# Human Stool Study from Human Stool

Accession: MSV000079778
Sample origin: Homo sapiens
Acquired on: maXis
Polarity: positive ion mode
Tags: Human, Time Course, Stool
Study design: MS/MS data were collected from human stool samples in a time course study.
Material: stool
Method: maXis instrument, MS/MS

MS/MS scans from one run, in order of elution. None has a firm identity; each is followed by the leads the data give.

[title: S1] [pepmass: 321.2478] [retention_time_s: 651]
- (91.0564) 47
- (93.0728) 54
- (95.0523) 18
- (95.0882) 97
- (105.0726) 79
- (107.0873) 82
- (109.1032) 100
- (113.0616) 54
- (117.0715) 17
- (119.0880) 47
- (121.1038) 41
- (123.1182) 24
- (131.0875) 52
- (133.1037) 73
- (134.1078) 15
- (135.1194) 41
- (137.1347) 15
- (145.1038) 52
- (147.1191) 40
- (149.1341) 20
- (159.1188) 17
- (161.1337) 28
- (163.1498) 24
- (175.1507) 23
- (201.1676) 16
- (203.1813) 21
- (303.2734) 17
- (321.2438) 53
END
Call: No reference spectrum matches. No formula scored well. Low-mass fragments fit 163.1498 C12H19+, 149.1341 C11H17+, 113.0616 C6H9O2+, 107.0873 C8H11+.

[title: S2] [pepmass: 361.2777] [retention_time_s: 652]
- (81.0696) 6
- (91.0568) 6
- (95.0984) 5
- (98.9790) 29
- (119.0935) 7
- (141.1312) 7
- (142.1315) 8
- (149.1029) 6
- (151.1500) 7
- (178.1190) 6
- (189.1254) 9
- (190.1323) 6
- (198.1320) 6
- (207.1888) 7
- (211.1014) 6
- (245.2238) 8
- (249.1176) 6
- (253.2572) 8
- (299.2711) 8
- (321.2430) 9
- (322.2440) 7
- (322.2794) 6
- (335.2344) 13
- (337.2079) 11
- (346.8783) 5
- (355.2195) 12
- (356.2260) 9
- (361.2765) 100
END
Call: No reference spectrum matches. No formula scored well. Low-mass fragments fit 151.1500 C11H19+.

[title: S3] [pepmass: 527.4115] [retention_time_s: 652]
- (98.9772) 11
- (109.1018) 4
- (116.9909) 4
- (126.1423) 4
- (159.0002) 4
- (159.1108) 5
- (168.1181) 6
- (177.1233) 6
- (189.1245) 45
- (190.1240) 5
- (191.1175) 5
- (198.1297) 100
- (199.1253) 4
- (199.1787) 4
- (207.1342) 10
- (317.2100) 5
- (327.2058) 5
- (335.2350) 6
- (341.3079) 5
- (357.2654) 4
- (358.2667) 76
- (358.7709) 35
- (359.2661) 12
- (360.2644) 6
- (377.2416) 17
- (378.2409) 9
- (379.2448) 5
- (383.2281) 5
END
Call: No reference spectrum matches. Ranked ion formulas (unconfirmed): C28H55N4O5+ (65% of fragment height).

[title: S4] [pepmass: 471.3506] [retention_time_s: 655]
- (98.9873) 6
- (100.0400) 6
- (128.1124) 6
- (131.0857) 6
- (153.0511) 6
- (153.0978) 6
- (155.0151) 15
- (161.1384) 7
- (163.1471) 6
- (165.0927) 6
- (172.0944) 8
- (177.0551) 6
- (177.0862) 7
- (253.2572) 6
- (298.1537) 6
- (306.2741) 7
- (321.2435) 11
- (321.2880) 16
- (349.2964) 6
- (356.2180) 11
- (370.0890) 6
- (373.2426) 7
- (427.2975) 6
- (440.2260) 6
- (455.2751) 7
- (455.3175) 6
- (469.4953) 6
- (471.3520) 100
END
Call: Best ion formula, uncertain: C30H47O4+. A better scan would help confirm this.

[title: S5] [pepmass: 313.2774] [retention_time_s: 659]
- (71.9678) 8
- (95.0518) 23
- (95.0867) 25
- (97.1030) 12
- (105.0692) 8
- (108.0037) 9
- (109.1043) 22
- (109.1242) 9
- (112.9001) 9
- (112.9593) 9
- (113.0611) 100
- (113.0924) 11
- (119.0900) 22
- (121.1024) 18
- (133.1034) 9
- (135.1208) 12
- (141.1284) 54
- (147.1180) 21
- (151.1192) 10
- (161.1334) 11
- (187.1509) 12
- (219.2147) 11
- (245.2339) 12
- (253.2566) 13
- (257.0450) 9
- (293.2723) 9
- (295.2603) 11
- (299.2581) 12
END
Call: Best ion formula, uncertain: C19H37O3+. Another ion of the same compound would help confirm this.
Peak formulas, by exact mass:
95.0867 C7H11+
97.1030 C7H13+
105.0692 C8H9+
113.0611 C6H9O2+
121.1024 C9H13+ (C10H24O3 lost)
141.1284 C9H17O+ (C10H20O2 lost)
147.1180 C11H15+ (C8H22O3 lost)
161.1334 C12H17+ (C7H20O3 lost)
295.2603 C19H35O2+ (H2O lost)
299.2581 C18H35O3+ (CH2 lost)

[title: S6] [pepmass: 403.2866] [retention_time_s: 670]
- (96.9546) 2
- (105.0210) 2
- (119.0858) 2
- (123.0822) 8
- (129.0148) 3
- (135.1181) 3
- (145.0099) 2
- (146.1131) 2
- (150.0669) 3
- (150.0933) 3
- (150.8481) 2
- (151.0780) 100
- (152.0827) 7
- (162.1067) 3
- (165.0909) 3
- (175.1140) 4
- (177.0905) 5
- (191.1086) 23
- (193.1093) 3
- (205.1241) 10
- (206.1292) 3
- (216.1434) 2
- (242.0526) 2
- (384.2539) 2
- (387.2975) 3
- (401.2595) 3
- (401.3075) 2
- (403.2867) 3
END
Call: Best ion formula, uncertain: C25H39O4+. A better scan would help confirm this. Some main peaks are unassigned, so the spectrum may be mixed.

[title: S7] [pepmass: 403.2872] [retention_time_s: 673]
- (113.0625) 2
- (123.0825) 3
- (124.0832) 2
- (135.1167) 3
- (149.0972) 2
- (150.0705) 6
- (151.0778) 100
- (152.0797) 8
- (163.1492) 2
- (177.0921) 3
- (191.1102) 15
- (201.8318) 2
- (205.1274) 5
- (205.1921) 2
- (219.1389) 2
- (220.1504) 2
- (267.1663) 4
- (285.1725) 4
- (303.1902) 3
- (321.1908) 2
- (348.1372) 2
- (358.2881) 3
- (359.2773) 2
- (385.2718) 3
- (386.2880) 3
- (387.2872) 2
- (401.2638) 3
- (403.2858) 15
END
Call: Best ion formula, uncertain: C25H39O4+. A better scan would help confirm this. Some main peaks are unassigned, so the spectrum may be mixed.

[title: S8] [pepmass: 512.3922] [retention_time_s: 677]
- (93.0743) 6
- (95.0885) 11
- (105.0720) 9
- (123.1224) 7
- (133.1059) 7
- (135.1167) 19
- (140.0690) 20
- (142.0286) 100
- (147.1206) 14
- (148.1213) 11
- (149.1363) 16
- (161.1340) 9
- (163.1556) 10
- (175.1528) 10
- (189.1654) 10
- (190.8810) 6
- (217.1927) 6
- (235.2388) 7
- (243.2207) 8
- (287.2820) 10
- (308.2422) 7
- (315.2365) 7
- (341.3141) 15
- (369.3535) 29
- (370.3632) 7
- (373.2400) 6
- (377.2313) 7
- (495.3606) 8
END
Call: Ion formula C29H55NO4P+; adduct and structure open. A better scan would help confirm this.
Peak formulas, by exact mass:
135.1167 C10H15+
161.1340 C12H17+
189.1654 C14H21+
217.1927 C16H25+
369.3535 C27H45+ (C2H10NO4P lost)
495.3606 C29H52O4P+ (NH3 lost)

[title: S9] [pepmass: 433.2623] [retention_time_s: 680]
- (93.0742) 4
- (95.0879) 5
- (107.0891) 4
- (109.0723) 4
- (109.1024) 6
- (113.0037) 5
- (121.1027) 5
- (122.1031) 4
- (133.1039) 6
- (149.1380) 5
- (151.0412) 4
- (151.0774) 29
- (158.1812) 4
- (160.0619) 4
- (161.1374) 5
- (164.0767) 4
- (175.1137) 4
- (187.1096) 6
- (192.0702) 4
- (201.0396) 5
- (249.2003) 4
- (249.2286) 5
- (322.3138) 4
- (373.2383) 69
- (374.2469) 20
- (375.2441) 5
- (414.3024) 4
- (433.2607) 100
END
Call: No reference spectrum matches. No formula scored well. Mass differences fit C2H4O2 to 373.2383. Low-mass fragments fit 149.1380 C5H17N4O+, 121.1027 C9H13+, 109.1024 C8H13+.

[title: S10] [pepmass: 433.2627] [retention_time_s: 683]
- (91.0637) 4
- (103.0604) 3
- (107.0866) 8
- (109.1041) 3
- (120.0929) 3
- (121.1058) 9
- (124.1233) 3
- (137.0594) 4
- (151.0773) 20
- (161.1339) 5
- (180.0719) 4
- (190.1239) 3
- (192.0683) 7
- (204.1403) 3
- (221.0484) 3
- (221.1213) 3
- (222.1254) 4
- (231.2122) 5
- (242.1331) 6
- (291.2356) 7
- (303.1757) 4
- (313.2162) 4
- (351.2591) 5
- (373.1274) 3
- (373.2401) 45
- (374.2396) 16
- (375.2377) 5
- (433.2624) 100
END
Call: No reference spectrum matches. No formula scored well. Mass differences fit C2H4O2 to 373.2401. Low-mass fragments fit 107.0866 C8H11+.

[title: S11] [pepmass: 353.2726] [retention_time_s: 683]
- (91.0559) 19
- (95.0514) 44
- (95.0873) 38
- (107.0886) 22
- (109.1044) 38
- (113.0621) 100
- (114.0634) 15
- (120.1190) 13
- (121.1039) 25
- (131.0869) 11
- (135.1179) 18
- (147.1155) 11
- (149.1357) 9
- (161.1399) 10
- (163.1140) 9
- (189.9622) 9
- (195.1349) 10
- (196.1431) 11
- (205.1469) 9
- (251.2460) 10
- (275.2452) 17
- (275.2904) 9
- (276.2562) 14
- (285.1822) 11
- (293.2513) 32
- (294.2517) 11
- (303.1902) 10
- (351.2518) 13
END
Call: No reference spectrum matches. No formula scored well. Mass differences fit C2H4O2 to 293.2513. Low-mass fragments fit 161.1399 C6H17N4O+, 135.1179 C10H15+, 95.0873 C7H11+.

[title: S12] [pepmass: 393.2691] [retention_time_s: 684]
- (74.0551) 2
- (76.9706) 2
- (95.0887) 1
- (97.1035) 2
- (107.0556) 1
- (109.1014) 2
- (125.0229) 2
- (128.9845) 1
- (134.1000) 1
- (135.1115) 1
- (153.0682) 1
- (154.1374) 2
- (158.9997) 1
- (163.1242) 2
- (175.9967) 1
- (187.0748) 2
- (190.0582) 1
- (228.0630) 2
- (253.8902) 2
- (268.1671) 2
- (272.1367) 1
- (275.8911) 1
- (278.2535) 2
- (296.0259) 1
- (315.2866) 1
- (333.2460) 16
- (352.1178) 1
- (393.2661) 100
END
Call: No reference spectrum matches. No formula scored well. Mass differences fit C2H4O2 to 333.2460. Low-mass fragments fit 135.1115 C5H15N2O2+.

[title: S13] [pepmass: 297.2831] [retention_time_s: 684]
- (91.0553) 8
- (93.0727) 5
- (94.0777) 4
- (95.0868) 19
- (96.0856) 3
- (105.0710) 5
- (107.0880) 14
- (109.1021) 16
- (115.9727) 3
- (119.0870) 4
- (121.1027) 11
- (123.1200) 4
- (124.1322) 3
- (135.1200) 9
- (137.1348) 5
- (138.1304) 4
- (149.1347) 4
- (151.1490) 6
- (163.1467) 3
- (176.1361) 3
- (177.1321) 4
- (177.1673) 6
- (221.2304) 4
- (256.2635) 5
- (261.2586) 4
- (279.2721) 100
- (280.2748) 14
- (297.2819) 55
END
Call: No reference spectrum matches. No formula scored well. Mass differences fit H2O to 279.2721. Low-mass fragments fit 151.1490 C11H19+, 109.1021 C8H13+, 95.0868 C7H11+.

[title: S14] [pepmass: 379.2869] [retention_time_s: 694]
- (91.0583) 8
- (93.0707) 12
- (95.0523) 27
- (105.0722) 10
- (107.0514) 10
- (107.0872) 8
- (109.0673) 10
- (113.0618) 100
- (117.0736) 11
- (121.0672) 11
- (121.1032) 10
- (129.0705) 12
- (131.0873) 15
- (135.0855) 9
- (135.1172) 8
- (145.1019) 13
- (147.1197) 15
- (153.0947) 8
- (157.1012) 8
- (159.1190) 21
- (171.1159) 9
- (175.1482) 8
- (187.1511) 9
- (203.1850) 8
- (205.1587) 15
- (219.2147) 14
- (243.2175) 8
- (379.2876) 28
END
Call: Best ion formula, uncertain: C23H39O4+. A better scan would help confirm this. Some main peaks are unassigned, so the spectrum may be mixed.

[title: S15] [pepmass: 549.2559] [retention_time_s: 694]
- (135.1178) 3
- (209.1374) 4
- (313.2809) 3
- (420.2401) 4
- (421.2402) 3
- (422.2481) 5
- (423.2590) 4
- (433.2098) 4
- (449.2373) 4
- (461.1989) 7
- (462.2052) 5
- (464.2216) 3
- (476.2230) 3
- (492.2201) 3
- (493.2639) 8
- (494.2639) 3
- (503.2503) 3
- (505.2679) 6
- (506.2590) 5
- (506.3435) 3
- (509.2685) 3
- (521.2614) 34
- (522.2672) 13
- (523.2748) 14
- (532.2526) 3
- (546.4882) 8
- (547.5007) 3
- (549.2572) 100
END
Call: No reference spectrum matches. No formula scored well. Mass differences fit CO to 521.2614, CO2 to 505.2679. Low-mass fragments fit 135.1178 C10H15+.

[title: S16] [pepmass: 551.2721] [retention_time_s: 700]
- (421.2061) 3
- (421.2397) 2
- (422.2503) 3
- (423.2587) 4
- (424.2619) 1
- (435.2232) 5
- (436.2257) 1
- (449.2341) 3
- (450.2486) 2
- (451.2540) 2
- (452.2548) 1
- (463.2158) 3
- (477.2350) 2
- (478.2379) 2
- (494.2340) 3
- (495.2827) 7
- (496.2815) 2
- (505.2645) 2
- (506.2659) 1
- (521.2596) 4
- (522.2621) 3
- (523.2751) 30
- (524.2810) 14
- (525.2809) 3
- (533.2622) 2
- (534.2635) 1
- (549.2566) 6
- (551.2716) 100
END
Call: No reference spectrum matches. No formula scored well. Mass differences fit CO to 523.2751, CH2O to 521.2596.

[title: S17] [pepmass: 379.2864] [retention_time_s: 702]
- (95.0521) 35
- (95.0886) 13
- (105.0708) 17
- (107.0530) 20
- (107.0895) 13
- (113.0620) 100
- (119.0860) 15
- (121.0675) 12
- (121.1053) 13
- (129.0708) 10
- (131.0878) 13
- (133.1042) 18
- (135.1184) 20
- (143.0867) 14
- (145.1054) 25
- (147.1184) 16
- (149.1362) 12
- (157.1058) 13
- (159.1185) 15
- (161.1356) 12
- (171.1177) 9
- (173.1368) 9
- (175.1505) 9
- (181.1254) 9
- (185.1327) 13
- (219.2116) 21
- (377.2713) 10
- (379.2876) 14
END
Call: Best ion formula, uncertain: C23H39O4+. A better scan would help confirm this. Some main peaks are unassigned, so the spectrum may be mixed.

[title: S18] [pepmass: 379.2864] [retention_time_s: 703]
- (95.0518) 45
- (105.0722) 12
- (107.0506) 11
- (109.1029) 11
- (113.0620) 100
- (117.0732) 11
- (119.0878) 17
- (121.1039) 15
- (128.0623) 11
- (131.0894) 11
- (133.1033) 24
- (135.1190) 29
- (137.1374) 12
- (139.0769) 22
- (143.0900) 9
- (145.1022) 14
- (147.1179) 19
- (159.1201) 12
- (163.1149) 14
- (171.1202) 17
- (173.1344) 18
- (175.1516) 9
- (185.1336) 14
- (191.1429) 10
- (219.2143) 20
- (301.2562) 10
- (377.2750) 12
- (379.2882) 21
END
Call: Best ion formula, uncertain: C23H39O4+. This spectrum alone may not be enough to confirm it. Some main peaks are unassigned, so the spectrum may be mixed.

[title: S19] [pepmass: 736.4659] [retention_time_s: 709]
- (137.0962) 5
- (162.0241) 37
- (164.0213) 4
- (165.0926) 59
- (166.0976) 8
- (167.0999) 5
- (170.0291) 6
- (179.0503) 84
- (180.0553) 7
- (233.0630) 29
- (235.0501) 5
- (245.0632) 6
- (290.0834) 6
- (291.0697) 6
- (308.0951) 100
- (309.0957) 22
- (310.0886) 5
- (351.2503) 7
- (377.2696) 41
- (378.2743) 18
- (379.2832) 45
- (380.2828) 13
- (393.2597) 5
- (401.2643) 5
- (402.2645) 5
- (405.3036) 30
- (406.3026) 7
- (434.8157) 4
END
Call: Likely formula C39H65N3O8S ([M+H]+, ion C39H66N3O8S+).
Peak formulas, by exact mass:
137.0962 C9H13O+
291.0697 C15H15O4S+
